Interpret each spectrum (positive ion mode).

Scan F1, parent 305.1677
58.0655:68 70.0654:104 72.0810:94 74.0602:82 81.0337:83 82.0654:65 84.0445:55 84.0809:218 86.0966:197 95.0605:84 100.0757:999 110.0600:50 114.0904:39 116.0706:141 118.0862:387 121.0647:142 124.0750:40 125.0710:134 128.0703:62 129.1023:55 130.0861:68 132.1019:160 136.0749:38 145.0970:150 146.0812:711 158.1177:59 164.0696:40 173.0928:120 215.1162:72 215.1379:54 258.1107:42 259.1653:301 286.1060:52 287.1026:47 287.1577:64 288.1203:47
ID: Low-mass fragments fit 118.0862 C5H12NO2+, 95.0605 C5H7N2+, 86.0966 C5H12N+, 84.0809 C5H10N+, 84.0445 C4H6NO+, 82.0654 C5H8N+, 81.0337 C5H5O+, 74.0602 C3H8NO+, 72.0810 C4H10N+, 70.0654 C4H8N+, 58.0655 C3H8N+. Formula candidates: C11H26N2NaO6+ (94% of fragment height). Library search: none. tR 1.1 min.

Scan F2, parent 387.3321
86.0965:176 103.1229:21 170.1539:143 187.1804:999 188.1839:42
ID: Formula candidates: C20H43N4O3+ (91% of fragment height). The first would be C20H42N4O3 as [M+H]+. If C20H43N4O3+: peaks explained: 187.1804 C10H23N2O+, 170.1539 C10H20NO+, 86.0965 C5H12N+. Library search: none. tR 1.1 min.

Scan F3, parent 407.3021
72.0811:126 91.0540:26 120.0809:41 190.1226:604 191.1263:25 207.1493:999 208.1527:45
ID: Best ion formula, uncertain: C22H39N4O3+. tR 1.2 min.
Fragment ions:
72.0811 C4H10N+
120.0809 C8H10N+
190.1226 C12H16NO+
207.1493 C12H19N2O+

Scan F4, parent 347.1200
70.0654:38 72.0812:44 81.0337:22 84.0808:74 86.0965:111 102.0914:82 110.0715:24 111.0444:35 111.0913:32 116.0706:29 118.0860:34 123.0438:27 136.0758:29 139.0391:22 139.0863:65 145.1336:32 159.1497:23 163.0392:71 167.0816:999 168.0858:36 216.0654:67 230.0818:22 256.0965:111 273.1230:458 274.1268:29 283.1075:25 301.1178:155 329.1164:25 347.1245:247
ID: Low-mass fragments fit 86.0965 C5H12N+, 84.0808 C5H10N+. No formula scored well. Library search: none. tR 1.2 min.

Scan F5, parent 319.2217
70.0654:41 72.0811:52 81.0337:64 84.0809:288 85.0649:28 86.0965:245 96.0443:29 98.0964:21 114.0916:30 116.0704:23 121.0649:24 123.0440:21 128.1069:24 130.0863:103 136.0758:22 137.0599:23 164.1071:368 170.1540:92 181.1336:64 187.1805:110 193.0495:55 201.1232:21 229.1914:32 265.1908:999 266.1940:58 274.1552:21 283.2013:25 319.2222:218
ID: Losses from the precursor: 3 H2O to 265.1908, C5H8O4 to 187.1805. Formula candidates: C15H31N2O5+ (88% of fragment height). The first would be C15H30N2O5 as [M+H]+. If C15H31N2O5+: fragments: 265.1908 C15H25N2O2+, 187.1805 C10H23N2O+, 170.1540 C10H20NO+, 164.1071 C10H14NO+, 130.0863 C6H12NO2+, 86.0965 C5H12N+, 84.0809 C5H10N+, 81.0337 C5H5O+, 72.0811 C4H10N+, 70.0654 C4H8N+. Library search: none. tR 1.2 min.

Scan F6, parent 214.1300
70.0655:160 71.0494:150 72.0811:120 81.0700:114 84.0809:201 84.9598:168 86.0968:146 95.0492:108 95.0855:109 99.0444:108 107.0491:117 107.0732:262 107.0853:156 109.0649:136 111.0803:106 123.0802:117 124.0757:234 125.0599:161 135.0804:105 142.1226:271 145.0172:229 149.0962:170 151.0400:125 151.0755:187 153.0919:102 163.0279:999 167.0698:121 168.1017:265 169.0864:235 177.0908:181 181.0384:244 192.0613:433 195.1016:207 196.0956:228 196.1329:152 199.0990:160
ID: Low-mass fragments fit 107.0853 C8H11+, 95.0855 C7H11+, 86.0968 C5H12N+, 84.0809 C5H10N+, 81.0700 C6H9+, 72.0811 C4H10N+, 70.0655 C4H8N+. No formula scored well. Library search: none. tR 1.2 min.

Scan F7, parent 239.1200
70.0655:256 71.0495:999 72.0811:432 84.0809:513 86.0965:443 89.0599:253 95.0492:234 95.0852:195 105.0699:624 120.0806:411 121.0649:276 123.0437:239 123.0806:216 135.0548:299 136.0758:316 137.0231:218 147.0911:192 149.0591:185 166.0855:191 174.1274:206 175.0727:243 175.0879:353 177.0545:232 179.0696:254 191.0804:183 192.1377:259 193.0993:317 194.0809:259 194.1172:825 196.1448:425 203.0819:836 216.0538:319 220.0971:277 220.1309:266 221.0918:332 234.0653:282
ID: Low-mass fragments fit 174.1274 C12H16N+, 147.0911 C9H11N2+, 120.0806 C8H10N+, 105.0699 C8H9+, 95.0852 C7H11+, 86.0965 C5H12N+, 84.0809 C5H10N+, 72.0811 C4H10N+, 71.0495 C4H7O+, 70.0655 C4H8N+. No formula scored well. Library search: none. tR 1.3 min.

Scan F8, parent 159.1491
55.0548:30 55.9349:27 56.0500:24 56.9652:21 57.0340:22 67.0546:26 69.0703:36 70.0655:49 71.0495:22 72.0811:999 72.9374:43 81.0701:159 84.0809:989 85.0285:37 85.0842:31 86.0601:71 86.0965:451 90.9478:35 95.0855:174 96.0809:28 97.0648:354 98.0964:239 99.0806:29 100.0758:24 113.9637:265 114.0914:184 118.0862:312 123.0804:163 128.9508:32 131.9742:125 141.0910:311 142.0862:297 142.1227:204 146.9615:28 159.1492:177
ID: C8H19N2O+; most likely C8H18N2O as [M+H]+. No structure assigned. tR 1.3 min.
Fragment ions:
70.0655 C4H8N+ loss of C4H11NO
72.0811 C4H10N+ loss of C4H9NO
81.0701 C6H9+ loss of C2H10N2O
84.0809 C5H10N+ loss of C3H9NO
86.0601 C4H8NO+ loss of C4H11N
86.0965 C5H12N+ loss of C3H7NO
95.0855 C7H11+ loss of CH8N2O
98.0964 C6H12N+ loss of C2H7NO
114.0914 C6H12NO+ loss of C2H7N
142.1227 C8H16NO+ loss of NH3
159.1492 C8H19N2O+ (precursor)

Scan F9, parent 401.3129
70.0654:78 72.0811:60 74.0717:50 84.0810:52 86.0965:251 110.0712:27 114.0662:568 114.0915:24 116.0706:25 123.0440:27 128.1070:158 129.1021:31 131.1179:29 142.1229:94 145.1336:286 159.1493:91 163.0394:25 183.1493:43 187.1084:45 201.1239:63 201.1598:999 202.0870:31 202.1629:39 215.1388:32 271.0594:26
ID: C20H41N4O4+; most likely C10H20N2O2 as [2M+H]+. No structure assigned. Another ion of the same compound would help confirm this. tR 1.3 min.
Fragment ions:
70.0654 C4H8N+
72.0811 C4H10N+
84.0810 C5H10N+
86.0965 C5H12N+
114.0662 C4H8N3O+
128.1070 C7H14NO+
142.1229 C8H16NO+
145.1336 C7H17N2O+
159.1493 C8H19N2O+
183.1493 C10H19N2O+
187.1084 C8H15N2O3+
201.1239 C9H17N2O3+
201.1598 C10H21N2O2+

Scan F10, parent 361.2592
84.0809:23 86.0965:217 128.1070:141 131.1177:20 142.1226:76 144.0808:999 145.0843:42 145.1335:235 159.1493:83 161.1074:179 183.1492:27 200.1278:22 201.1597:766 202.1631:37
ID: Low-mass fragments fit 161.1074 C10H13N2+, 144.0808 C10H10N+, 86.0965 C5H12N+. Formula candidates: C20H33N4O2+ (94% of fragment height). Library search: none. tR 1.4 min.

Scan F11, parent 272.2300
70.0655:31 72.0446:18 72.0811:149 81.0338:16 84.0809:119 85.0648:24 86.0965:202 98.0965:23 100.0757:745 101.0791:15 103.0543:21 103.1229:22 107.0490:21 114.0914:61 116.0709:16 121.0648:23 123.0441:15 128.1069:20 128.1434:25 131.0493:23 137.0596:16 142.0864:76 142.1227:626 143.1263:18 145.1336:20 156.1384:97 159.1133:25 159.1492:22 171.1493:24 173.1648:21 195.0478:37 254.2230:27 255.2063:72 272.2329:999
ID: Low-mass fragments fit 72.0811 C4H10N+. No formula scored well. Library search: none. tR 1.4 min.

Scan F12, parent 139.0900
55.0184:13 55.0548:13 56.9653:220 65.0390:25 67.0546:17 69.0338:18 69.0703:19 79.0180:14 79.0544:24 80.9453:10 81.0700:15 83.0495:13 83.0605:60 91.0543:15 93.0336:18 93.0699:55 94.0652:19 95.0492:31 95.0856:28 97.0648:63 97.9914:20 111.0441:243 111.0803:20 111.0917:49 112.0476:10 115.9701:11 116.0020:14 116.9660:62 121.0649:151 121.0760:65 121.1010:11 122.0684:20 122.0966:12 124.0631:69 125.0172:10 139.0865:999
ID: No formula scored well. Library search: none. tR 1.4 min.

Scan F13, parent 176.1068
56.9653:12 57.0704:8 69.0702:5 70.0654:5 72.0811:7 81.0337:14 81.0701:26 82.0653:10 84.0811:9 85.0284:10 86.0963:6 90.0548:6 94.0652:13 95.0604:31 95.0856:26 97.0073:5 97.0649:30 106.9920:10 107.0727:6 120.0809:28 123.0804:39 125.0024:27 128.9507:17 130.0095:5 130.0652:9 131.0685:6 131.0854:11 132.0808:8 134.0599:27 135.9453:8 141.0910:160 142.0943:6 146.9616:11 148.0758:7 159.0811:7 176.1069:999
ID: Best ion formula, uncertain: C11H14NO+. Another ion of the same compound would help confirm this. tR 1.4 min.

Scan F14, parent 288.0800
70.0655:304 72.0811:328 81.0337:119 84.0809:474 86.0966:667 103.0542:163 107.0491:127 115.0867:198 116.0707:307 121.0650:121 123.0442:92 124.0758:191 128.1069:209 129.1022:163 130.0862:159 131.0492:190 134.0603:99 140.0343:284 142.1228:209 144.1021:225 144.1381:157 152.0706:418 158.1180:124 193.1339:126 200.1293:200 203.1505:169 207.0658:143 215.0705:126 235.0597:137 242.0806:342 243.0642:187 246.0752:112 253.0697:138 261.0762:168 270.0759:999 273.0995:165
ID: Low-mass fragments fit 103.0542 C8H7+, 86.0966 C5H12N+, 84.0809 C5H10N+, 81.0337 C5H5O+, 72.0811 C4H10N+, 70.0655 C4H8N+. No formula scored well. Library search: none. tR 1.4 min.

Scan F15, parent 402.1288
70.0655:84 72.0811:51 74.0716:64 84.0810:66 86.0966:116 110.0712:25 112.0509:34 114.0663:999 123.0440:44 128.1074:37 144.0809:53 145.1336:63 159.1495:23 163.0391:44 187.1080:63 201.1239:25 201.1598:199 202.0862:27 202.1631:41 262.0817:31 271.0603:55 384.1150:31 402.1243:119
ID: Low-mass fragments fit 144.0809 C10H10N+, 86.0966 C5H12N+, 84.0810 C5H10N+, 74.0716 C2H8N3+, 72.0811 C4H10N+, 70.0655 C4H8N+. No formula scored well. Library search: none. tR 1.4 min.

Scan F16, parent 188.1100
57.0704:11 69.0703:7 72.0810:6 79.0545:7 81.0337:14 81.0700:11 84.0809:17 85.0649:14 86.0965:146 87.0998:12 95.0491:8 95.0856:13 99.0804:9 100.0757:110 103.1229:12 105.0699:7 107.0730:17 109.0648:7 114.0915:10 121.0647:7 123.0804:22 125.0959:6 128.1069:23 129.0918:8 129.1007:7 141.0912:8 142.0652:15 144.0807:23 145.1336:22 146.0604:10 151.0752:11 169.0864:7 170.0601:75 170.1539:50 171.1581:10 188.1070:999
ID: Low-mass fragments fit 95.0856 C7H11+, 86.0965 C5H12N+, 84.0809 C5H10N+, 81.0700 C6H9+, 69.0703 C5H9+, 57.0704 C4H9+. No formula scored well. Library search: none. tR 1.5 min.

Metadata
Organism or sample type: Homo sapiens
MS platform: Q Exactive
Material: feces
Method: C18 positive ESI, Q Exactive
Clinical group: healthy
Extract: ethanol-water (9:1)
Study: Amerindians UrbanizationGradient
Repository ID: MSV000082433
